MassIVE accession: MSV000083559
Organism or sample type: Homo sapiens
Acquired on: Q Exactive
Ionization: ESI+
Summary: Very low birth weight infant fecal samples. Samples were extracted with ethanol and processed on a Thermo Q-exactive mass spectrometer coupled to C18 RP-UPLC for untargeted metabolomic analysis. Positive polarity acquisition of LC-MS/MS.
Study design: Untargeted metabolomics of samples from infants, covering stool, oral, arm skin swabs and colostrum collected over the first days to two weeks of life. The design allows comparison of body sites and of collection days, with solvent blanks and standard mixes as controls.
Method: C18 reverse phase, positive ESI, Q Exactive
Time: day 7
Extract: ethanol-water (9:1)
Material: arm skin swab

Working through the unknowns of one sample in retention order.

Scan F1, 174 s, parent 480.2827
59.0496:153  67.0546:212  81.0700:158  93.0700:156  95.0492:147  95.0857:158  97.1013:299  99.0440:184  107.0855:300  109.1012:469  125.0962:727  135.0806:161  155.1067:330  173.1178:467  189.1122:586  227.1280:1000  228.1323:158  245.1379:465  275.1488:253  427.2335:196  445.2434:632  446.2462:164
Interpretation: Ion formula probably C22H42NO10+.
Assigned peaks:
59.0496: C3H7O+
67.0546: C5H7+
81.0700: C6H9+
93.0700: C7H9+
95.0492: C6H7O+
95.0857: C7H11+
97.1013: C7H13+
99.0440: C5H7O2+
107.0855: C8H11+
109.1012: C8H13+
125.0962: C8H13O+
135.0806: C9H11O+
155.1067: C9H15O2+
173.1178: C9H17O3+
189.1122: C9H17O4+
227.1280: C12H19O4+
245.1379: C12H21O5+
275.1488: C13H23O6+
427.2335: C22H35O8+
445.2434: C22H37O9+

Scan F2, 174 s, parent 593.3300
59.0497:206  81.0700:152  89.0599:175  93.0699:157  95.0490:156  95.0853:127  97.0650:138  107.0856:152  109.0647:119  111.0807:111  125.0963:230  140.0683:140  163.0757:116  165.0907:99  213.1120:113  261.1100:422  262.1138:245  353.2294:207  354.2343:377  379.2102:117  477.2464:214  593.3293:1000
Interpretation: Ion formula probably C30H50NaO10+. Another ion of the same compound would help confirm this.
Assigned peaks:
59.0497: C3H7O+
81.0700: C6H9+
89.0599: C4H9O2+
93.0699: C7H9+
95.0490: C6H7O+
95.0853: C7H11+
97.0650: C6H9O+
107.0856: C8H11+
109.0647: C7H9O+
111.0807: C7H11O+
125.0963: C8H13O+
163.0757: C10H11O2+
165.0907: C10H13O2+
213.1120: C11H17O4+
261.1100: C13H18NaO4+
353.2294: C18H34NaO5+
477.2464: C24H38NaO8+
593.3293: precursor

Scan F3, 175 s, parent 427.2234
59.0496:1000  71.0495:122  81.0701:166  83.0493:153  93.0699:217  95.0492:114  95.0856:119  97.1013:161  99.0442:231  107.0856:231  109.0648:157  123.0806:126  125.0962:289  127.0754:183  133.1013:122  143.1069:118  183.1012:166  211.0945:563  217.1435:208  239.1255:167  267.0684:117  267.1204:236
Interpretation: Fragments with one fitting formula: 133.1013 C10H13+, 107.0856 C8H11+, 97.1013 C7H13+, 95.0856 C7H11+, 93.0699 C7H9+, 81.0701 C6H9+, 59.0496 C3H7O+.

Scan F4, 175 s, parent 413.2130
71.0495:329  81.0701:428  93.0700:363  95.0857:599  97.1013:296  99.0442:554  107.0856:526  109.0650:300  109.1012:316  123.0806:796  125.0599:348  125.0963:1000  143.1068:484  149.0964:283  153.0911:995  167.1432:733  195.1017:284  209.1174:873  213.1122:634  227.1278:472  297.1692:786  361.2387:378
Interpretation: Ion formula probably C19H34NaO8+. A better scan would help confirm this.
Assigned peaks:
71.0495: C4H7O+
81.0701: C6H9+
93.0700: C7H9+
95.0857: C7H11+
97.1013: C7H13+
99.0442: C5H7O2+
107.0856: C8H11+
109.0650: C7H9O+
109.1012: C8H13+
125.0599: C7H9O2+
125.0963: C8H13O+
143.1068: C8H15O2+
149.0964: C10H13O+
153.0911: C9H13O2+
167.1432: C11H19O+
195.1017: C11H15O3+
209.1174: C12H17O3+
213.1122: C11H17O4+
227.1278: C12H19O4+

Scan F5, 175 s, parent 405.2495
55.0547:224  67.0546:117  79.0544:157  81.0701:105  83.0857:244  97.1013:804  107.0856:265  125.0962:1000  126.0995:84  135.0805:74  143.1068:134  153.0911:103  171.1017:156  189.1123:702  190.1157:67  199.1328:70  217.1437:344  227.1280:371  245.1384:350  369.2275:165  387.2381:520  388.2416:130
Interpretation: Ion formula probably C20H37O8+.
Assigned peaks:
55.0547: C4H7+
67.0546: C5H7+
79.0544: C6H7+
81.0701: C6H9+
83.0857: C6H11+
97.1013: C7H13+
107.0856: C8H11+
125.0962: C8H13O+
135.0805: C9H11O+
143.1068: C8H15O2+
153.0911: C9H13O2+
171.1017: C9H15O3+
189.1123: C9H17O4+
199.1328: C11H19O3+
217.1437: C11H21O4+
227.1280: C12H19O4+
245.1384: C12H21O5+
369.2275: C20H33O6+
387.2381: C20H35O7+

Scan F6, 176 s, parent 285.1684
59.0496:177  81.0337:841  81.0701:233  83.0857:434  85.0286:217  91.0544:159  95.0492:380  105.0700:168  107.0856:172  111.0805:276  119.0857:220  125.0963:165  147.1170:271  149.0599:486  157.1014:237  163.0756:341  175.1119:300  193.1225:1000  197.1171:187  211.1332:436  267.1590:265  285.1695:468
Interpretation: Ion C15H25O5+, likely [M+H]+ of C15H24O5; structure open.
Candidates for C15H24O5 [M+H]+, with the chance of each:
CCC=CCC1C(=O)CCC1CC(=O)OCC(O)CO, p=0.15
O=C(CCCCCCCc1ccco1)OCC(O)CO (in silico), p=0.05
something else, p=0.80
Assigned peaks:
59.0496: C3H7O+
81.0337: C5H5O+
81.0701: C6H9+
83.0857: C6H11+
85.0286: C4H5O2+
91.0544: C7H7+
95.0492: C6H7O+
105.0700: C8H9+
107.0856: C8H11+
111.0805: C7H11O+
119.0857: C9H11+
125.0963: C8H13O+
147.1170: C11H15+
149.0599: C9H9O2+
157.1014: C12H13+
175.1119: C12H15O+
193.1225: C12H17O2+
197.1171: C11H17O3+
211.1332: C12H19O3+
267.1590: C15H23O4+
285.1695: precursor

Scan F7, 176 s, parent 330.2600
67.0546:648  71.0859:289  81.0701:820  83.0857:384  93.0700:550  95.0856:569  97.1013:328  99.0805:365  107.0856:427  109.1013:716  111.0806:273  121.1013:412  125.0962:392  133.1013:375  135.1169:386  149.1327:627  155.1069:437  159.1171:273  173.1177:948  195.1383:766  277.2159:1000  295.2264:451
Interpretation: Fragments with one fitting formula: 121.1013 C9H13+, 109.1013 C8H13+, 107.0856 C8H11+, 97.1013 C7H13+, 95.0856 C7H11+, 93.0700 C7H9+, 83.0857 C6H11+, 81.0701 C6H9+, 71.0859 C5H11+, 67.0546 C5H7+.

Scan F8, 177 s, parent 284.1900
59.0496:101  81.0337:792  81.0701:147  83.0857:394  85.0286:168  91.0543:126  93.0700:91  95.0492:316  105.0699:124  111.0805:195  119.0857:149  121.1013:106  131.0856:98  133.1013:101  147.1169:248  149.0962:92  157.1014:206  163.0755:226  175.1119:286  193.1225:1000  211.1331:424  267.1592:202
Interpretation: Fragments with one fitting formula: 147.1169 C11H15+, 133.1013 C10H13+, 121.1013 C9H13+, 119.0857 C9H11+, 105.0699 C8H9+, 93.0700 C7H9+, 91.0543 C7H7+, 83.0857 C6H11+, 81.0701 C6H9+, 59.0496 C3H7O+.

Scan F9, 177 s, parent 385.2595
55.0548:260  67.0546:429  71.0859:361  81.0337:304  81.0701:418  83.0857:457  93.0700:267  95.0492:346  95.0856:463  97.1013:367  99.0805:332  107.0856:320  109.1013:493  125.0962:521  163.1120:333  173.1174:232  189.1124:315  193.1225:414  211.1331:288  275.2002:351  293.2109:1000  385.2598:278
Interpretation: Ion formula probably C21H37O6+.
Assigned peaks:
55.0548: C4H7+
67.0546: C5H7+
71.0859: C5H11+
81.0337: C5H5O+
81.0701: C6H9+
83.0857: C6H11+
93.0700: C7H9+
95.0492: C6H7O+
95.0856: C7H11+
97.1013: C7H13+
99.0805: C6H11O+
107.0856: C8H11+
109.1013: C8H13+
125.0962: C8H13O+
163.1120: C11H15O+
173.1174: C9H17O3+
189.1124: C9H17O4+
193.1225: C12H17O2+
211.1331: C12H19O3+
275.2002: C18H27O2+
293.2109: C18H29O3+
385.2598: precursor

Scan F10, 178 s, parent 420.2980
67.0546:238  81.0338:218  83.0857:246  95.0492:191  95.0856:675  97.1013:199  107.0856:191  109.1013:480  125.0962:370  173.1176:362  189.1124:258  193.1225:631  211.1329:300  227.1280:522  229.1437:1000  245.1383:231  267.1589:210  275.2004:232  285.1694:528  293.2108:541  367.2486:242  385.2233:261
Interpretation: Ion C21H42NO7+, likely [M+NH4]+ of C21H38O7; structure open. A better scan would help confirm this.
Assigned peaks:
67.0546: C5H7+
81.0338: C5H5O+
83.0857: C6H11+
95.0492: C6H7O+
95.0856: C7H11+
97.1013: C7H13+
107.0856: C8H11+
109.1013: C8H13+
125.0962: C8H13O+
173.1176: C9H17O3+
189.1124: C9H17O4+
193.1225: C12H17O2+
211.1329: C12H19O3+
227.1280: C12H19O4+
229.1437: C12H21O4+
245.1383: C12H21O5+
275.2004: C18H27O2+
293.2108: C18H29O3+
367.2486: C21H35O5+

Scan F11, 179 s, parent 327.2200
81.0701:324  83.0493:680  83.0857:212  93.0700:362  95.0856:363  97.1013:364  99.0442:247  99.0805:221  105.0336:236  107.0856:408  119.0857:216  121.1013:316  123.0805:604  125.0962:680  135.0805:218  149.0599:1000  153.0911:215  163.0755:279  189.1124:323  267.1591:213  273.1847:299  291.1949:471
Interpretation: Fragments with one fitting formula: 121.1013 C9H13+, 119.0857 C9H11+, 107.0856 C8H11+, 97.1013 C7H13+, 95.0856 C7H11+, 93.0700 C7H9+, 83.0857 C6H11+, 81.0701 C6H9+.

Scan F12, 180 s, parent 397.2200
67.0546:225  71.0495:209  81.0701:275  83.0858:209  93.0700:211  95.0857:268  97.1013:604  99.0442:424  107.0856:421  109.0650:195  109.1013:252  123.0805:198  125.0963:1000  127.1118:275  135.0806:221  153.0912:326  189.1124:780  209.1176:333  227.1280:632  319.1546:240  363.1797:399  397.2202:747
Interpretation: Ion formula probably C19H34NaO7+. Another ion of the same compound would help confirm this.
Assigned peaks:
67.0546: C5H7+
71.0495: C4H7O+
81.0701: C6H9+
83.0858: C6H11+
93.0700: C7H9+
95.0857: C7H11+
97.1013: C7H13+
99.0442: C5H7O2+
107.0856: C8H11+
109.0650: C7H9O+
109.1013: C8H13+
125.0963: C8H13O+
127.1118: C8H15O+
135.0806: C9H11O+
153.0912: C9H13O2+
189.1124: C9H17O4+
209.1176: C12H17O3+
227.1280: C12H19O4+
397.2202: precursor

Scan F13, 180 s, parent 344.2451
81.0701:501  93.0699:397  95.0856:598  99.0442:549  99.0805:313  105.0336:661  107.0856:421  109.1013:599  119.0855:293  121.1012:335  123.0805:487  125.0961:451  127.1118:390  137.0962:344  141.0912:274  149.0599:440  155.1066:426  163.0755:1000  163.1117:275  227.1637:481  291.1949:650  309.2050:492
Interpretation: Ion C18H34NO5+, likely [M+NH4]+ of C18H30O5; structure open.
Assigned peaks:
81.0701: C6H9+
93.0699: C7H9+
95.0856: C7H11+
99.0442: C5H7O2+
99.0805: C6H11O+
105.0336: C7H5O+
107.0856: C8H11+
109.1013: C8H13+
119.0855: C9H11+
121.1012: C9H13+
125.0961: C8H13O+
127.1118: C8H15O+
137.0962: C9H13O+
141.0912: C8H13O2+
149.0599: C9H9O2+
155.1066: C9H15O2+
163.0755: C10H11O2+
163.1117: C11H15O+
227.1637: C13H23O3+
291.1949: C18H27O3+
309.2050: C18H29O4+

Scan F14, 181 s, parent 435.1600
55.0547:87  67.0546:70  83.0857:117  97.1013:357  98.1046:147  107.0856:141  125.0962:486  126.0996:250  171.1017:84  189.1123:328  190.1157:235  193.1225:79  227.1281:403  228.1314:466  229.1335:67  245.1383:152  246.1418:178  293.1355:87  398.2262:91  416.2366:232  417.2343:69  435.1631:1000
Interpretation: Fragments with one fitting formula: 107.0856 C8H11+, 97.1013 C7H13+, 83.0857 C6H11+, 67.0546 C5H7+, 55.0547 C4H7+.

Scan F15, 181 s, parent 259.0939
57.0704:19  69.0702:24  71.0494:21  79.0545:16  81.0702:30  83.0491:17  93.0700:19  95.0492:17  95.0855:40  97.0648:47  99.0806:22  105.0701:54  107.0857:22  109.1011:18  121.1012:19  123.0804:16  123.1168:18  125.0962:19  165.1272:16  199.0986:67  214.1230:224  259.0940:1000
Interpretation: Ion formula probably C13H16NaO4+. A better scan would help confirm this.

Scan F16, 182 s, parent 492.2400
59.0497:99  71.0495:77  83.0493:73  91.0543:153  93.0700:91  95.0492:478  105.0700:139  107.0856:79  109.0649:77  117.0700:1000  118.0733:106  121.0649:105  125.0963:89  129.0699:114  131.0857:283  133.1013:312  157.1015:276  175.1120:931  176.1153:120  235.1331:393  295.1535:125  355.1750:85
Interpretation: Ion C22H38NO11+, likely [M+NH4]+ of C22H34O11; structure open. A better scan would help confirm this.
Assigned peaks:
59.0497: C3H7O+
71.0495: C4H7O+
83.0493: C5H7O+
91.0543: C7H7+
93.0700: C7H9+
95.0492: C6H7O+
105.0700: C8H9+
107.0856: C8H11+
109.0649: C7H9O+
117.0700: C9H9+
121.0649: C8H9O+
125.0963: C8H13O+
129.0699: C10H9+
131.0857: C10H11+
133.1013: C10H13+
157.1015: C12H13+
175.1120: C12H15O+
235.1331: C14H19O3+
295.1535: C16H23O5+
355.1750: C18H27O7+

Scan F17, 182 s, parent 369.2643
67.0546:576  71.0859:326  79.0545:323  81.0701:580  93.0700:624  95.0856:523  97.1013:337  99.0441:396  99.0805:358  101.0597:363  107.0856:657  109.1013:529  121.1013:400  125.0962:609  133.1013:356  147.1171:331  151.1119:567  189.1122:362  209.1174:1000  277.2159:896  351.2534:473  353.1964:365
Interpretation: Ion formula probably C21H37O5+.
Assigned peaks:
67.0546: C5H7+
71.0859: C5H11+
79.0545: C6H7+
81.0701: C6H9+
93.0700: C7H9+
95.0856: C7H11+
97.1013: C7H13+
99.0441: C5H7O2+
99.0805: C6H11O+
101.0597: C5H9O2+
107.0856: C8H11+
109.1013: C8H13+
121.1013: C9H13+
125.0962: C8H13O+
133.1013: C10H13+
147.1171: C11H15+
151.1119: C10H15O+
189.1122: C9H17O4+
209.1174: C12H17O3+
277.2159: C18H29O2+
351.2534: C21H35O4+

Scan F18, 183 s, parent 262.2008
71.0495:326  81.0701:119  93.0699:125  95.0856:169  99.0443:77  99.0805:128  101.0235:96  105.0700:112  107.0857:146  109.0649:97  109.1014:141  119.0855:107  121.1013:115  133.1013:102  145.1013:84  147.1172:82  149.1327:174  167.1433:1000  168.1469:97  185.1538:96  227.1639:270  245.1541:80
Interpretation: Ion C13H28NO4+, likely [M+NH4]+ of C13H24O4; structure open.
Assigned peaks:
71.0495: C4H7O+
81.0701: C6H9+
93.0699: C7H9+
95.0856: C7H11+
99.0443: C5H7O2+
99.0805: C6H11O+
101.0235: C4H5O3+
105.0700: C8H9+
107.0857: C8H11+
109.0649: C7H9O+
109.1014: C8H13+
119.0855: C9H11+
121.1013: C9H13+
133.1013: C10H13+
145.1013: C11H13+
147.1172: C11H15+
149.1327: C11H17+
167.1433: C11H19O+
185.1538: C11H21O2+
227.1639: C13H23O3+

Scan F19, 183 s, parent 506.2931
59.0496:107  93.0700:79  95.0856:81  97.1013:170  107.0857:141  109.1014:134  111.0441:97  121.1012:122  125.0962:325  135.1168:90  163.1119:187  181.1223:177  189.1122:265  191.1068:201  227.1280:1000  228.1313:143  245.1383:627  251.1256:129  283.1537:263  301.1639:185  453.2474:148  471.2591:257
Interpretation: Ion formula probably C24H44NO10+.
Assigned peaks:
59.0496: C3H7O+
93.0700: C7H9+
95.0856: C7H11+
97.1013: C7H13+
107.0857: C8H11+
109.1014: C8H13+
111.0441: C6H7O2+
121.1012: C9H13+
125.0962: C8H13O+
135.1168: C10H15+
163.1119: C11H15O+
181.1223: C11H17O2+
189.1122: C9H17O4+
191.1068: C12H15O2+
227.1280: C12H19O4+
245.1383: C12H21O5+
283.1537: C15H23O5+
301.1639: C15H25O6+
453.2474: C24H37O8+
471.2591: C24H39O9+

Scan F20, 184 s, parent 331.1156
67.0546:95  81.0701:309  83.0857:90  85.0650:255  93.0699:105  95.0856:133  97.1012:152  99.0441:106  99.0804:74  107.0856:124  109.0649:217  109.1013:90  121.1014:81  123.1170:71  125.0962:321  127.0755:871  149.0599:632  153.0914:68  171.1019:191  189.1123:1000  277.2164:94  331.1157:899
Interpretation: Ion C16H20NaO6+, likely [M+Na]+ of C16H20O6; structure open. Another ion of the same compound would help confirm this.
Assigned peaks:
67.0546: C5H7+
81.0701: C6H9+
83.0857: C6H11+
85.0650: C5H9O+
93.0699: C7H9+
95.0856: C7H11+
97.1012: C7H13+
99.0441: C5H7O2+
99.0804: C6H11O+
107.0856: C8H11+
109.0649: C7H9O+
109.1013: C8H13+
121.1014: C9H13+
123.1170: C9H15+
125.0962: C8H13O+
127.0755: C7H11O2+
149.0599: C9H9O2+
153.0914: C9H13O2+
171.1019: C9H15O3+
189.1123: C9H17O4+
331.1157: precursor

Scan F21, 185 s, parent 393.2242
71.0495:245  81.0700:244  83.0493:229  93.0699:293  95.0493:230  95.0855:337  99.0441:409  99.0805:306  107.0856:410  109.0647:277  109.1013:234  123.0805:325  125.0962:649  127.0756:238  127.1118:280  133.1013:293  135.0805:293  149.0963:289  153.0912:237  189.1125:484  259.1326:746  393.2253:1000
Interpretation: Ion formula probably C22H33O6+. A better scan would help confirm this.
Assigned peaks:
71.0495: C4H7O+
81.0700: C6H9+
83.0493: C5H7O+
93.0699: C7H9+
95.0493: C6H7O+
95.0855: C7H11+
99.0441: C5H7O2+
99.0805: C6H11O+
107.0856: C8H11+
109.0647: C7H9O+
109.1013: C8H13+
125.0962: C8H13O+
127.0756: C7H11O2+
127.1118: C8H15O+
133.1013: C10H13+
135.0805: C9H11O+
149.0963: C10H13O+
153.0912: C9H13O2+
189.1125: C9H17O4+
259.1326: C16H19O3+
393.2253: precursor

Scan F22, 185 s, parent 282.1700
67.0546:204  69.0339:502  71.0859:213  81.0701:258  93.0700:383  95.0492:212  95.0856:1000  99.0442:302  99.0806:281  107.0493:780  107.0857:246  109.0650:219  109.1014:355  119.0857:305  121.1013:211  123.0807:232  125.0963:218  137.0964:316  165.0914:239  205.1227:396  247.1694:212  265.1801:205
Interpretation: Ion C15H24NO4+, likely [M+NH4]+ of C15H20O4; structure open.
Assigned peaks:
67.0546: C5H7+
69.0339: C4H5O+
71.0859: C5H11+
81.0701: C6H9+
93.0700: C7H9+
95.0492: C6H7O+
95.0856: C7H11+
99.0442: C5H7O2+
99.0806: C6H11O+
107.0493: C7H7O+
107.0857: C8H11+
109.0650: C7H9O+
109.1014: C8H13+
119.0857: C9H11+
121.1013: C9H13+
125.0963: C8H13O+
137.0964: C9H13O+
165.0914: C10H13O2+
205.1227: C13H17O2+
